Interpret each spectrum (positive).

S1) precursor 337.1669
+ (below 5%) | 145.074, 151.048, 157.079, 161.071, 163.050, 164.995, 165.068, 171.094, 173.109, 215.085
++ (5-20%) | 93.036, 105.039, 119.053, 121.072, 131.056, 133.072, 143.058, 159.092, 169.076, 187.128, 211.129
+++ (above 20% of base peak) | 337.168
By mass alone: 159.092 C10H11N2+. No confident formula. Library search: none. RT 329 s.

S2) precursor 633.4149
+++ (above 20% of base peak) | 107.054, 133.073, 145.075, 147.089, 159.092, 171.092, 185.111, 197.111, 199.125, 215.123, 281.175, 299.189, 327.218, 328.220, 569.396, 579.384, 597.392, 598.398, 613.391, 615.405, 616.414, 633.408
Best ion formula, uncertain: C40H57O6+. Another ion of the same compound would help confirm this. RT 330 s.

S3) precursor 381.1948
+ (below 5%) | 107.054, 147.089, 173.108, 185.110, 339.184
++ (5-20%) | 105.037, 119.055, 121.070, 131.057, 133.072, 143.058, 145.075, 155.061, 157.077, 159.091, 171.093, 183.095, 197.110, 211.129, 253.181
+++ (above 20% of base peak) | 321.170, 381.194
Precursor loses C2H2O to 339.184. By mass alone: 173.108 C11H13N2+, 159.091 C10H11N2+. No confident formula. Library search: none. RT 333 s.

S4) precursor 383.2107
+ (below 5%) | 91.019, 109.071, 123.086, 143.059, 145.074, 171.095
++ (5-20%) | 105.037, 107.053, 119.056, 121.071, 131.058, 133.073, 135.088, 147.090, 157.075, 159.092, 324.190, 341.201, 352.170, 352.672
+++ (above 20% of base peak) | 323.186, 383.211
Precursor loses C2H2O to 341.201. No confident formula. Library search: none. RT 355 s.

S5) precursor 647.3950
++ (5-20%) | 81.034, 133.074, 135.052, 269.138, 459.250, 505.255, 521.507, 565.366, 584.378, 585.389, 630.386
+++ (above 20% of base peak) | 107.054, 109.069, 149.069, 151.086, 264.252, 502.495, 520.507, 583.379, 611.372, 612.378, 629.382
Precursor loses H2O to 629.382, 2 H2O to 611.372, CH2O2 + H2O to 583.379. By mass alone: 81.034 C5H5O+. No confident formula. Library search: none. RT 356 s.

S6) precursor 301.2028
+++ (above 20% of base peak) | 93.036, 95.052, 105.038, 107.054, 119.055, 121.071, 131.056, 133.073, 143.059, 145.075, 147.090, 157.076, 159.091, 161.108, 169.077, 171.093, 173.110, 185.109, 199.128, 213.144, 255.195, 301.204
By mass alone: 157.076 C10H9N2+. No confident formula. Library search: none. RT 357 s.

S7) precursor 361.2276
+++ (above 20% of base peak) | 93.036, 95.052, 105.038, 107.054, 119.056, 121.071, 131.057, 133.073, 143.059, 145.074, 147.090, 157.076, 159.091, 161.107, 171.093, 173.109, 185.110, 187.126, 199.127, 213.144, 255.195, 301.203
By mass alone: 161.107 C10H13N2+, 159.091 C10H11N2+, 157.076 C10H9N2+. No confident formula. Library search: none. RT 357 s.

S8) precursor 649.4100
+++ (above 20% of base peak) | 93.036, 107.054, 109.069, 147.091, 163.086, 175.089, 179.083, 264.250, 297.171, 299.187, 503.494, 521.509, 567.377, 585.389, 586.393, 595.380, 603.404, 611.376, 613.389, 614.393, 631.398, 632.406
Precursor loses H2O to 631.398, 2 H2O to 613.389, CH2O2 to 603.404. By mass alone: 147.091 C9H11N2+. No confident formula. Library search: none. RT 363 s.

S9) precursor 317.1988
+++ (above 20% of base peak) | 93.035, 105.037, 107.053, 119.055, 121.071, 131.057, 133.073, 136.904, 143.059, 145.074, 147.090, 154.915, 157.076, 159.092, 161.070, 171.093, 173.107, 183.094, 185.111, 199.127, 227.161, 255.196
By mass alone: 173.107 C11H13N2+, 159.092 C10H11N2+, 157.076 C10H9N2+. No confident formula. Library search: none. RT 365 s.

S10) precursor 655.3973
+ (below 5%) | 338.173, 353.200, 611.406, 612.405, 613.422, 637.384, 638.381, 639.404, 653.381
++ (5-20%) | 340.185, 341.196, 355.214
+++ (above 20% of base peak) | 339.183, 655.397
Likely formula C40H56O6 ([M+Na]+, ion C40H56NaO6+). RT 365 s.

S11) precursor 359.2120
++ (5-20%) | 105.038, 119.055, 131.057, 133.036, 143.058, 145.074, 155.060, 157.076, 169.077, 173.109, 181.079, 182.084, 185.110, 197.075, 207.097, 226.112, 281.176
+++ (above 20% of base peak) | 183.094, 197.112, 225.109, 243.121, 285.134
By mass alone: 169.077 C11H9N2+, 157.076 C10H9N2+. No confident formula. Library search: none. RT 369 s.

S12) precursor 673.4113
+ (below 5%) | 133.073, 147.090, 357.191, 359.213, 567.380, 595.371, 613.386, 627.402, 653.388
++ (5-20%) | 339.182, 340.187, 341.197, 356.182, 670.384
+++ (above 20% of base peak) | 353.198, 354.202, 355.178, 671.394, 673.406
Formula candidates: C34H61N2O9S+ 0.31. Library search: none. RT 373 s.

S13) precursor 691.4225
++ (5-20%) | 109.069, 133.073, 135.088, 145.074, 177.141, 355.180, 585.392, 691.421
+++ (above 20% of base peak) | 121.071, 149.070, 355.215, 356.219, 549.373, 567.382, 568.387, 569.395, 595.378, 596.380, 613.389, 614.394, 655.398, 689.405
Best ion formula, uncertain: C42H59O8+. This scan alone may not settle the call. RT 374 s.

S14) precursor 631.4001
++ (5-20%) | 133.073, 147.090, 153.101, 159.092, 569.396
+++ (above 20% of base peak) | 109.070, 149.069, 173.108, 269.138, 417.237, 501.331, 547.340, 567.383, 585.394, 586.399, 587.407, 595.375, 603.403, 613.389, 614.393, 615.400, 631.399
Best ion formula, uncertain: C40H55O6+. Another ion of the same compound would help confirm this. RT 376 s.

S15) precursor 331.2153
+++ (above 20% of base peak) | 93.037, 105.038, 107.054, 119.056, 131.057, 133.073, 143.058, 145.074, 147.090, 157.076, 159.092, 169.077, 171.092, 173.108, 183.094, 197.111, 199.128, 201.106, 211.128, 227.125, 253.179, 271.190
By mass alone: 159.092 C10H11N2+, 157.076 C10H9N2+. No confident formula. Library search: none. RT 376 s.

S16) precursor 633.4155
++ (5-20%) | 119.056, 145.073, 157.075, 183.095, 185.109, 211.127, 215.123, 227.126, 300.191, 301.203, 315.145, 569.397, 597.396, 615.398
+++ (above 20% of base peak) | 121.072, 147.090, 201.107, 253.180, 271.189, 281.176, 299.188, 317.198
No confident formula. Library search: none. RT 385 s.

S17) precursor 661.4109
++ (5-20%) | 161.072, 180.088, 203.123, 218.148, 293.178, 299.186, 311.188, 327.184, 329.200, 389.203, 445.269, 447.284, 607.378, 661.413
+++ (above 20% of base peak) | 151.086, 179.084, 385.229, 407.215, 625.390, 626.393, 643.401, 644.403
Precursor loses 2 H2O to 625.390, 3 H2O to 607.378. No confident formula. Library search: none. RT 386 s.

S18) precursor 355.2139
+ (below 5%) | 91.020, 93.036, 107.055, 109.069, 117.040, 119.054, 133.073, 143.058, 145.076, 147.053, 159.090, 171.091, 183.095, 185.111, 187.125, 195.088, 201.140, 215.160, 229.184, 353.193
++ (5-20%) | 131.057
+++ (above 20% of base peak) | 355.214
By mass alone: 171.091 C11H11N2+, 145.076 C9H9N2+. No confident formula. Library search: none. RT 393 s.

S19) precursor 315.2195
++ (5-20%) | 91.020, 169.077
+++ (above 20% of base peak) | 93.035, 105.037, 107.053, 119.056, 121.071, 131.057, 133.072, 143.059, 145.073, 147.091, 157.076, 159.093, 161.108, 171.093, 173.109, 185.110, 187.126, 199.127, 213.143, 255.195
By mass alone: 157.076 C10H9N2+. No confident formula. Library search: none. RT 397 s.

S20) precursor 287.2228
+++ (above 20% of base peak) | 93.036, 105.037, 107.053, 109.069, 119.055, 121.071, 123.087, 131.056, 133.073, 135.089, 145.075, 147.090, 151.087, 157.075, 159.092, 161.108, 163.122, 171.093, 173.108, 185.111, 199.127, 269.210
By mass alone: 159.092 C10H11N2+, 157.075 C10H9N2+. No confident formula. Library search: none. RT 397 s.

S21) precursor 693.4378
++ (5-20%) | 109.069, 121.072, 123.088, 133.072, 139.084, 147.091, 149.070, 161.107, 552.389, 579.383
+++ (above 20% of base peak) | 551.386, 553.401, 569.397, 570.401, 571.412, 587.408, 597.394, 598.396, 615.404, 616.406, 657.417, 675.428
Best ion formula, uncertain: C42H61O8+. RT 402 s.

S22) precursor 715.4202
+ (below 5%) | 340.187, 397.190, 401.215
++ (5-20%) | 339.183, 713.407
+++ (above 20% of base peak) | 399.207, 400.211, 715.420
Best ion formula, uncertain: C42H60NaO8+. Another ion of the same compound would help confirm this. RT 403 s.

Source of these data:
Organism: Sarcophyton glaucum
Mass spectrometer: maXis
Study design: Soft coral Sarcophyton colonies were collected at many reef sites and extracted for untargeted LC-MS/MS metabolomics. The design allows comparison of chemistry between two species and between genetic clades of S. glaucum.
Material: soft coral tissue, dried
Method: C18 reverse phase, ESI positive, maXis
Genotype: clade F
Extract: dichloromethane-methanol (1:1)
Latitude and longitude as deposited: 7.18 N, 134.36 E
Project: Sarcophyton coral samples from Palau
MassIVE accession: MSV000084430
